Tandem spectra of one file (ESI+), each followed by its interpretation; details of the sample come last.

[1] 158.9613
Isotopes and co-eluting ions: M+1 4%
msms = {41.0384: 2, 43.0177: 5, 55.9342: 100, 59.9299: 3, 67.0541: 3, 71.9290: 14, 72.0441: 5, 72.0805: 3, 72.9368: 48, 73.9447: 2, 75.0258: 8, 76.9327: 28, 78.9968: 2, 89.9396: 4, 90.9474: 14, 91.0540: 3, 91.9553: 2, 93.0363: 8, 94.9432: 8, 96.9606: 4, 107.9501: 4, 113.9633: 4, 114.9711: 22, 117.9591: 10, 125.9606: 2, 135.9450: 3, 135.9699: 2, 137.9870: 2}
Likely inorganic or metal-containing ion. (p = 0.80). RT = 7.7 min Collision energy 35.

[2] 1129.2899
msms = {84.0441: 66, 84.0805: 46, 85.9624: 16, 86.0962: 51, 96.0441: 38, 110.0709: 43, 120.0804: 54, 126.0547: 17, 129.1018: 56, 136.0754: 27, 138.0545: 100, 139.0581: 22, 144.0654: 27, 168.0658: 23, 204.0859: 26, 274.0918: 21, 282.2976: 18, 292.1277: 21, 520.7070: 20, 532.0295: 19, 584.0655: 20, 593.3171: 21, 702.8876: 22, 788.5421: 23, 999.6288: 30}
Fragments with one fitting formula: 144.0654 C6H10NO3+, 138.0545 C7H8NO2+, 136.0754 C8H10NO+, 129.1018 C6H13N2O+, 126.0547 C6H8NO2+, 120.0804 C8H10N+, 110.0709 C5H8N3+, 96.0441 C5H6NO+, 86.0962 C5H12N+, 84.0805 C5H10N+, 84.0441 C4H6NO+. Possible markers: 136.0754 (tyrosine immonium), 120.0804 (phenylalanine immonium), 110.0709 (histidine immonium). No confident formula. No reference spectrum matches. RT = 7.7 min Collision energy 35.

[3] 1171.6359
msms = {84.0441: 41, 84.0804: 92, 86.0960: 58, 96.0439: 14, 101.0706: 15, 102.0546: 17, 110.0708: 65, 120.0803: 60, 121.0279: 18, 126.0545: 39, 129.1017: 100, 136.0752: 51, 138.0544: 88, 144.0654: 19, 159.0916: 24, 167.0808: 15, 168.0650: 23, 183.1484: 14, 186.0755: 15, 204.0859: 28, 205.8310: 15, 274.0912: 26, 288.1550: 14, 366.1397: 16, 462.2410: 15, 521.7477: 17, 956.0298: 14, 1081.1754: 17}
Fragments with one fitting formula: 168.0650 C8H10NO3+, 167.0808 C8H11N2O2+, 159.0916 C10H11N2+, 144.0654 C6H10NO3+, 138.0544 C7H8NO2+, 136.0752 C8H10NO+, 129.1017 C6H13N2O+, 126.0545 C6H8NO2+, 120.0803 C8H10N+, 110.0708 C5H8N3+, 102.0546 C4H8NO2+, 101.0706 C4H9N2O+, 96.0439 C5H6NO+, 86.0960 C5H12N+, 84.0804 C5H10N+, 84.0441 C4H6NO+. Possible markers: 159.0916 (tryptophan immonium), 136.0752 (tyrosine immonium), 120.0803 (phenylalanine immonium). No confident formula. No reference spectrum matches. RT = 7.7 min Collision energy 35.

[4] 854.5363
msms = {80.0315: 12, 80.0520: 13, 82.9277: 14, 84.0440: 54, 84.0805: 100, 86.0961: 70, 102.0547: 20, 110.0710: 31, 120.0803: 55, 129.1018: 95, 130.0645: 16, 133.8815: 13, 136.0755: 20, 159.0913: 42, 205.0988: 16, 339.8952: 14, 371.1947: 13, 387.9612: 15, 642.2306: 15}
Fragments with one fitting formula: 159.0913 C10H11N2+, 136.0755 C8H10NO+, 130.0645 C9H8N+, 129.1018 C6H13N2O+, 120.0803 C8H10N+, 110.0710 C5H8N3+, 102.0547 C4H8NO2+, 86.0961 C5H12N+, 84.0805 C5H10N+, 84.0440 C4H6NO+. Possible markers: 159.0913 (tryptophan immonium), 136.0755 (tyrosine immonium), 130.0645 (indole methylene). No confident formula. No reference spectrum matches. RT = 7.7 min Collision energy 35.

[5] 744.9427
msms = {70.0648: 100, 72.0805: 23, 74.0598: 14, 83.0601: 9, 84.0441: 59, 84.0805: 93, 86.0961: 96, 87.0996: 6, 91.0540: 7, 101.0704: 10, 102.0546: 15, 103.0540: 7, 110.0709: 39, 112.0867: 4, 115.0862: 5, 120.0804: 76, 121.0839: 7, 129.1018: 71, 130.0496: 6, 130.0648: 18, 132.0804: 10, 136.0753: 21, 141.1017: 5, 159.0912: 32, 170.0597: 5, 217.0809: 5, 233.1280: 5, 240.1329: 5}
Fragments with one fitting formula: 159.0912 C10H11N2+, 136.0753 C8H10NO+, 132.0804 C9H10N+, 130.0648 C9H8N+, 130.0496 C5H8NO3+, 129.1018 C6H13N2O+, 120.0804 C8H10N+, 115.0862 C5H11N2O+, 110.0709 C5H8N3+, 103.0540 C8H7+, 102.0546 C4H8NO2+, 101.0704 C4H9N2O+, 91.0540 C7H7+, 86.0961 C5H12N+, 84.0805 C5H10N+, 84.0441 C4H6NO+, 83.0601 C4H7N2+, 74.0598 C3H8NO+, 72.0805 C4H10N+, 70.0648 C4H8N+. Possible markers: 159.0912 (tryptophan immonium), 136.0753 (tyrosine immonium), 130.0648 (indole methylene). No confident formula. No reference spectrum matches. RT = 7.7 min Collision energy 35.

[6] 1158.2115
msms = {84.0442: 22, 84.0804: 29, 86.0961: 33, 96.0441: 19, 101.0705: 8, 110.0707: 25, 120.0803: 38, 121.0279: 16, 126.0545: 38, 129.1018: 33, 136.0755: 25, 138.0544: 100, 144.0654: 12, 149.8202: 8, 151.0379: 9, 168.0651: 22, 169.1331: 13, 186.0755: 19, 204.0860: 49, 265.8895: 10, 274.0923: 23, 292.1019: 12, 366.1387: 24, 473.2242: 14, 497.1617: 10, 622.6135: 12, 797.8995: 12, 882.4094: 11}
Fragments with one fitting formula: 169.1331 C9H17N2O+, 168.0651 C8H10NO3+, 144.0654 C6H10NO3+, 138.0544 C7H8NO2+, 136.0755 C8H10NO+, 129.1018 C6H13N2O+, 126.0545 C6H8NO2+, 120.0803 C8H10N+, 110.0707 C5H8N3+, 101.0705 C4H9N2O+, 96.0441 C5H6NO+, 86.0961 C5H12N+, 84.0804 C5H10N+, 84.0442 C4H6NO+. Possible markers: 136.0755 (tyrosine immonium), 120.0803 (phenylalanine immonium), 110.0707 (histidine immonium). No confident formula. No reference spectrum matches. RT = 7.7 min Collision energy 35.

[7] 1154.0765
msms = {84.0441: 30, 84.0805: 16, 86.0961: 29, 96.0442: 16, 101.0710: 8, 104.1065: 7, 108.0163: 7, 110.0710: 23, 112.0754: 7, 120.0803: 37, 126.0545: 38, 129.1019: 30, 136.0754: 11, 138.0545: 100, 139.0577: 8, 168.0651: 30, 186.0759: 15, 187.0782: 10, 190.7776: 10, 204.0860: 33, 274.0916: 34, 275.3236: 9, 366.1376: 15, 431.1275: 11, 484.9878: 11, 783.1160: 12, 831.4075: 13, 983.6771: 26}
Fragments with one fitting formula: 168.0651 C8H10NO3+, 138.0545 C7H8NO2+, 136.0754 C8H10NO+, 129.1019 C6H13N2O+, 126.0545 C6H8NO2+, 120.0803 C8H10N+, 112.0754 C6H10NO+, 110.0710 C5H8N3+, 104.1065 C5H14NO+, 101.0710 C4H9N2O+, 96.0442 C5H6NO+, 86.0961 C5H12N+, 84.0805 C5H10N+, 84.0441 C4H6NO+. Possible markers: 120.0803 (phenylalanine immonium), 110.0710 (histidine immonium), 86.0961 (leucine or isoleucine immonium). No confident formula. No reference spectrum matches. RT = 7.8 min Collision energy 35.

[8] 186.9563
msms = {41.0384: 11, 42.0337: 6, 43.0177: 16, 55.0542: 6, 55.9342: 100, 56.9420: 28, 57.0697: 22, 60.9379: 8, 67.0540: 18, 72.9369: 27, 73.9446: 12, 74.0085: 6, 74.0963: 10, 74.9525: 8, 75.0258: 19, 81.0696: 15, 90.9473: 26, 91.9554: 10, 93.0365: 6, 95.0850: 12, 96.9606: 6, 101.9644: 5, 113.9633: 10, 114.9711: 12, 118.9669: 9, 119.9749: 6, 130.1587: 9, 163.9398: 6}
Likely inorganic or metal-containing ion. (p = 0.80). RT = 7.8 min Collision energy 35.

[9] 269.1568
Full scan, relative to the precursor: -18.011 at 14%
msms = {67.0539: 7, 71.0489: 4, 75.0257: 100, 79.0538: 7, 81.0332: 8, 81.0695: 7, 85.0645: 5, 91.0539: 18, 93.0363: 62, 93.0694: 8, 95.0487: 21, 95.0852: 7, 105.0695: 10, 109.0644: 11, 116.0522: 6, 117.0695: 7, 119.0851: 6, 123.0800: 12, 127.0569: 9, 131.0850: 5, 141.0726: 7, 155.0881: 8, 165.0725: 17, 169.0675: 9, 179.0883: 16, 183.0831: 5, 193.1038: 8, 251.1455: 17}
Mass differences fit H2O to 251.1455. Ranked ion formulas (unconfirmed): C15H25O2S+ (score 0.67, explains 100%). Assuming C15H25O2S+: fragment formulas: 251.1455 C15H23OS+, 193.1038 C12H17S+, 183.0831 C10H15OS+, 179.0883 C11H15S+, 169.0675 C9H13OS+, 165.0725 C10H13S+, 155.0881 C9H15S+, 141.0726 C8H13S+, 131.0850 C10H11+, 127.0569 C7H11S+, 123.0800 C8H11O+, 119.0851 C9H11+, 117.0695 C9H9+, 109.0644 C7H9O+, 105.0695 C8H9+, 95.0852 C7H11+, 95.0487 C6H7O+, 93.0694 C7H9+, 93.0363 C3H9OS+, 91.0539 C7H7+, 85.0645 C5H9O+, 81.0695 C6H9+, 81.0332 C5H5O+, 79.0538 C6H7+, 75.0257 C3H7S+, 71.0489 C4H7O+, 67.0539 C5H7+. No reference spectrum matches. RT = 7.8 min Collision energy 35.

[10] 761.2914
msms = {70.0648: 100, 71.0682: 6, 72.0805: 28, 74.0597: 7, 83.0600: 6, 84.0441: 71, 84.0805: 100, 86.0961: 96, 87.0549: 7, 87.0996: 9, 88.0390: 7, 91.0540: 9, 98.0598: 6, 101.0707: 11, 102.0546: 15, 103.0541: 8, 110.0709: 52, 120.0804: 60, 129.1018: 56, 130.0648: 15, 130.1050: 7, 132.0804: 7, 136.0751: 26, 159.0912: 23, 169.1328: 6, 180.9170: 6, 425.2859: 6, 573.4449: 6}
Fragments with one fitting formula: 169.1328 C9H17N2O+, 159.0912 C10H11N2+, 136.0751 C8H10NO+, 132.0804 C9H10N+, 130.0648 C9H8N+, 129.1018 C6H13N2O+, 120.0804 C8H10N+, 110.0709 C5H8N3+, 103.0541 C8H7+, 102.0546 C4H8NO2+, 101.0707 C4H9N2O+, 98.0598 C5H8NO+, 91.0540 C7H7+, 88.0390 C3H6NO2+, 87.0549 C3H7N2O+, 86.0961 C5H12N+, 84.0805 C5H10N+, 84.0441 C4H6NO+, 83.0600 C4H7N2+, 74.0597 C3H8NO+, 72.0805 C4H10N+, 70.0648 C4H8N+. Possible markers: 159.0912 (tryptophan immonium), 136.0751 (tyrosine immonium), 120.0804 (phenylalanine immonium). No confident formula. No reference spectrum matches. RT = 7.8 min Collision energy 35.

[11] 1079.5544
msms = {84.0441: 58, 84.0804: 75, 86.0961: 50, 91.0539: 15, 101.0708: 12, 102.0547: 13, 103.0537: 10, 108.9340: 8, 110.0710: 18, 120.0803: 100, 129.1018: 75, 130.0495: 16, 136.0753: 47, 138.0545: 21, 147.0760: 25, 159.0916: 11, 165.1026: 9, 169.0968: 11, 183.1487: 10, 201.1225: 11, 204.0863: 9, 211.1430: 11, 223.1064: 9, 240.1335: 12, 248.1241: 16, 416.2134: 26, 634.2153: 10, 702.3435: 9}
Fragments with one fitting formula: 169.0968 C8H13N2O2+, 159.0916 C10H11N2+, 147.0760 C5H11N2O3+, 138.0545 C7H8NO2+, 136.0753 C8H10NO+, 130.0495 C5H8NO3+, 129.1018 C6H13N2O+, 120.0803 C8H10N+, 110.0710 C5H8N3+, 103.0537 C8H7+, 102.0547 C4H8NO2+, 101.0708 C4H9N2O+, 91.0539 C7H7+, 86.0961 C5H12N+, 84.0804 C5H10N+, 84.0441 C4H6NO+. Possible markers: 136.0753 (tyrosine immonium), 120.0803 (phenylalanine immonium), 110.0710 (histidine immonium). No confident formula. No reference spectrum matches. The spectrum may be mixed. RT = 7.9 min Collision energy 35.

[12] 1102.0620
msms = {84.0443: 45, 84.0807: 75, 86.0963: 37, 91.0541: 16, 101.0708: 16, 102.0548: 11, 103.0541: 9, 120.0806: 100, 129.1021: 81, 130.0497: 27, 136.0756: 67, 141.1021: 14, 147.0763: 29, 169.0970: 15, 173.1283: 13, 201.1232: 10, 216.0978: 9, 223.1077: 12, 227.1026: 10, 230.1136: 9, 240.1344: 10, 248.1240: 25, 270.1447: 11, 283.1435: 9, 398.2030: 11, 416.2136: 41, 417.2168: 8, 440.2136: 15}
Fragments with one fitting formula: 173.1283 C8H17N2O2+, 169.0970 C8H13N2O2+, 147.0763 C5H11N2O3+, 141.1021 C7H13N2O+, 136.0756 C8H10NO+, 130.0497 C5H8NO3+, 129.1021 C6H13N2O+, 120.0806 C8H10N+, 103.0541 C8H7+, 102.0548 C4H8NO2+, 101.0708 C4H9N2O+, 91.0541 C7H7+, 86.0963 C5H12N+, 84.0807 C5H10N+, 84.0443 C4H6NO+. Possible markers: 136.0756 (tyrosine immonium), 120.0806 (phenylalanine immonium), 91.0541 (benzyl or tropylium). No confident formula. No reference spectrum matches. The spectrum may be mixed. RT = 7.9 min Collision energy 35.

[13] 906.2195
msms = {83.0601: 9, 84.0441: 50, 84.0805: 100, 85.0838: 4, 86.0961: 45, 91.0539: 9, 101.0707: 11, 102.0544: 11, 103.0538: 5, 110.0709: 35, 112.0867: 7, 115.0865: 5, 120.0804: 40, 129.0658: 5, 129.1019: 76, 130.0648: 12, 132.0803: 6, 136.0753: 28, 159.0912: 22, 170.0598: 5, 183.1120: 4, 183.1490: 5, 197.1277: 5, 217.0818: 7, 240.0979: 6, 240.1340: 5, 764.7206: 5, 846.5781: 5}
Fragments with one fitting formula: 159.0912 C10H11N2+, 136.0753 C8H10NO+, 132.0803 C9H10N+, 130.0648 C9H8N+, 129.1019 C6H13N2O+, 129.0658 C5H9N2O2+, 120.0804 C8H10N+, 115.0865 C5H11N2O+, 112.0867 C5H10N3+, 110.0709 C5H8N3+, 103.0538 C8H7+, 102.0544 C4H8NO2+, 101.0707 C4H9N2O+, 91.0539 C7H7+, 86.0961 C5H12N+, 84.0805 C5H10N+, 84.0441 C4H6NO+, 83.0601 C4H7N2+. Possible markers: 159.0912 (tryptophan immonium), 136.0753 (tyrosine immonium), 120.0804 (phenylalanine immonium). No confident formula. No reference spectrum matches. The spectrum may be mixed. RT = 7.9 min Collision energy 35.

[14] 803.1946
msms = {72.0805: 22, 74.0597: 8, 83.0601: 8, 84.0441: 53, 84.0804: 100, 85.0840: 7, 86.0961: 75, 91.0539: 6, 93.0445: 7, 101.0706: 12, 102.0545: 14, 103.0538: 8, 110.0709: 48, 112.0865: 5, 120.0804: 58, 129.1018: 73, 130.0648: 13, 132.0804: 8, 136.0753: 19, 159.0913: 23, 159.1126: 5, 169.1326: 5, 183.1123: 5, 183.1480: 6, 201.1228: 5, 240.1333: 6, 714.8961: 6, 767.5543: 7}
Fragments with one fitting formula: 169.1326 C9H17N2O+, 159.1126 C7H15N2O2+, 159.0913 C10H11N2+, 136.0753 C8H10NO+, 132.0804 C9H10N+, 130.0648 C9H8N+, 129.1018 C6H13N2O+, 120.0804 C8H10N+, 112.0865 C5H10N3+, 110.0709 C5H8N3+, 103.0538 C8H7+, 102.0545 C4H8NO2+, 101.0706 C4H9N2O+, 93.0445 C5H5N2+, 91.0539 C7H7+, 86.0961 C5H12N+, 84.0804 C5H10N+, 84.0441 C4H6NO+, 83.0601 C4H7N2+, 74.0597 C3H8NO+, 72.0805 C4H10N+. Possible markers: 159.0913 (tryptophan immonium), 136.0753 (tyrosine immonium), 120.0804 (phenylalanine immonium). No confident formula. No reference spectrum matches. RT = 7.9 min Collision energy 35.

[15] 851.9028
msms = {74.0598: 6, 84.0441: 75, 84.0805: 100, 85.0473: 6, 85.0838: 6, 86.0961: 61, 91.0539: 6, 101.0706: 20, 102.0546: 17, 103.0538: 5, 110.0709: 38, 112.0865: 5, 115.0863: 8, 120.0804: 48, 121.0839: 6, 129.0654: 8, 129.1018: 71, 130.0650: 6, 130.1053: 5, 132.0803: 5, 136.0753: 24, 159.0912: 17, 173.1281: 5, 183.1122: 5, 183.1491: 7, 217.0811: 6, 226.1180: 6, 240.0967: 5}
Fragments with one fitting formula: 159.0912 C10H11N2+, 136.0753 C8H10NO+, 130.0650 C9H8N+, 129.1018 C6H13N2O+, 129.0654 C5H9N2O2+, 120.0804 C8H10N+, 115.0863 C5H11N2O+, 110.0709 C5H8N3+, 103.0538 C8H7+, 102.0546 C4H8NO2+, 101.0706 C4H9N2O+, 91.0539 C7H7+, 86.0961 C5H12N+, 84.0805 C5H10N+, 84.0441 C4H6NO+, 74.0598 C3H8NO+. Possible markers: 159.0912 (tryptophan immonium), 136.0753 (tyrosine immonium), 120.0804 (phenylalanine immonium). No confident formula. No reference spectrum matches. RT = 7.9 min Collision energy 35.

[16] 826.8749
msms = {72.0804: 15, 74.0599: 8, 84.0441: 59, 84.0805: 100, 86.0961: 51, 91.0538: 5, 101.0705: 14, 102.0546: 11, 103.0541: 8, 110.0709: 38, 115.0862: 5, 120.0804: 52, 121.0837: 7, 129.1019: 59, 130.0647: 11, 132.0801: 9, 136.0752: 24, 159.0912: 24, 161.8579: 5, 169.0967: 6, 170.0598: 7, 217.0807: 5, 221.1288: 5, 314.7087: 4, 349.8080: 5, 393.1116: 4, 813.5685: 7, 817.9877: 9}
Fragments with one fitting formula: 169.0967 C8H13N2O2+, 159.0912 C10H11N2+, 136.0752 C8H10NO+, 132.0801 C9H10N+, 130.0647 C9H8N+, 129.1019 C6H13N2O+, 120.0804 C8H10N+, 115.0862 C5H11N2O+, 110.0709 C5H8N3+, 103.0541 C8H7+, 102.0546 C4H8NO2+, 101.0705 C4H9N2O+, 91.0538 C7H7+, 86.0961 C5H12N+, 84.0805 C5H10N+, 84.0441 C4H6NO+, 74.0599 C3H8NO+, 72.0804 C4H10N+. Possible markers: 159.0912 (tryptophan immonium), 136.0752 (tyrosine immonium), 120.0804 (phenylalanine immonium). No confident formula. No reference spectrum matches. The spectrum may be mixed. RT = 7.9 min Collision energy 35.

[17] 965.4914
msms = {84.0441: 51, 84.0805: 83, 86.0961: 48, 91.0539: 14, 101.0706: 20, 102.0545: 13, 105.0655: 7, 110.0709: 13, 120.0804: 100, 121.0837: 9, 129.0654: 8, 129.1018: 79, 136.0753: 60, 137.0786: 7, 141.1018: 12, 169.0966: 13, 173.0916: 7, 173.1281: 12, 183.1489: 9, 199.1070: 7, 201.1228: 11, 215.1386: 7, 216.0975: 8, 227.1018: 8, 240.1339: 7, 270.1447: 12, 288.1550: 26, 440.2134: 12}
Fragments with one fitting formula: 173.1281 C8H17N2O2+, 173.0916 C7H13N2O3+, 169.0966 C8H13N2O2+, 141.1018 C7H13N2O+, 136.0753 C8H10NO+, 129.1018 C6H13N2O+, 129.0654 C5H9N2O2+, 120.0804 C8H10N+, 110.0709 C5H8N3+, 105.0655 C3H9N2O2+, 102.0545 C4H8NO2+, 101.0706 C4H9N2O+, 91.0539 C7H7+, 86.0961 C5H12N+, 84.0805 C5H10N+, 84.0441 C4H6NO+. Possible markers: 136.0753 (tyrosine immonium), 120.0804 (phenylalanine immonium), 86.0961 (leucine or isoleucine immonium). No confident formula. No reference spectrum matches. The spectrum may be mixed. RT = 7.9 min Collision energy 35.

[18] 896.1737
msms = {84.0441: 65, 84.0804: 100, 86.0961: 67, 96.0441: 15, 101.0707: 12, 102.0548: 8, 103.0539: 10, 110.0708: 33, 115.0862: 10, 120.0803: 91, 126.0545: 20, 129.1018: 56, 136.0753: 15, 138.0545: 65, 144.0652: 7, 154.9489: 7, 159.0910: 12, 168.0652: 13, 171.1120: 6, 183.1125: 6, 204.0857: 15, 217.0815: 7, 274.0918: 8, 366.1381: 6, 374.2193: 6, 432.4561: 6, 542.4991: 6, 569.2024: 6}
Fragments with one fitting formula: 171.1120 C8H15N2O2+, 168.0652 C8H10NO3+, 159.0910 C10H11N2+, 144.0652 C6H10NO3+, 138.0545 C7H8NO2+, 136.0753 C8H10NO+, 129.1018 C6H13N2O+, 126.0545 C6H8NO2+, 120.0803 C8H10N+, 115.0862 C5H11N2O+, 110.0708 C5H8N3+, 103.0539 C8H7+, 102.0548 C4H8NO2+, 101.0707 C4H9N2O+, 96.0441 C5H6NO+, 86.0961 C5H12N+, 84.0804 C5H10N+, 84.0441 C4H6NO+. Possible markers: 136.0753 (tyrosine immonium), 120.0803 (phenylalanine immonium), 110.0708 (histidine immonium). No confident formula. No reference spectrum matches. RT = 7.9 min Collision energy 35.

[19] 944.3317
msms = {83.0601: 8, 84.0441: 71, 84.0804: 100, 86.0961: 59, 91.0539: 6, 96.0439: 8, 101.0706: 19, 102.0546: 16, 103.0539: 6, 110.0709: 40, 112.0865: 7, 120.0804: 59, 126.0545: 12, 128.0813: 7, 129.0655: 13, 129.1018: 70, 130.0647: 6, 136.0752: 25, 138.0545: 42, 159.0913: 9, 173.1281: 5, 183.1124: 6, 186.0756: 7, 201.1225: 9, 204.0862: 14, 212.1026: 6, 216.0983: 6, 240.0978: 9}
Fragments with one fitting formula: 173.1281 C8H17N2O2+, 159.0913 C10H11N2+, 138.0545 C7H8NO2+, 136.0752 C8H10NO+, 130.0647 C9H8N+, 129.1018 C6H13N2O+, 129.0655 C5H9N2O2+, 128.0813 C5H10N3O+, 126.0545 C6H8NO2+, 120.0804 C8H10N+, 112.0865 C5H10N3+, 110.0709 C5H8N3+, 103.0539 C8H7+, 102.0546 C4H8NO2+, 101.0706 C4H9N2O+, 96.0439 C5H6NO+, 91.0539 C7H7+, 86.0961 C5H12N+, 84.0804 C5H10N+, 84.0441 C4H6NO+, 83.0601 C4H7N2+. Possible markers: 136.0752 (tyrosine immonium), 120.0804 (phenylalanine immonium), 110.0709 (histidine immonium). No confident formula. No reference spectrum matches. RT = 7.9 min Collision energy 35.

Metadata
Species: Homo sapiens
Instrument: Thermo Orbitrap Fusion Lumos Tribrid
Time: day 28 after CAR T infusion
Material: bone marrow serum
Treatment: CD19 CAR T cell therapy
Method: reversed-phase positive
Clinical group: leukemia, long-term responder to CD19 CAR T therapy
This injection: sample source: Bone marrow serum
Project: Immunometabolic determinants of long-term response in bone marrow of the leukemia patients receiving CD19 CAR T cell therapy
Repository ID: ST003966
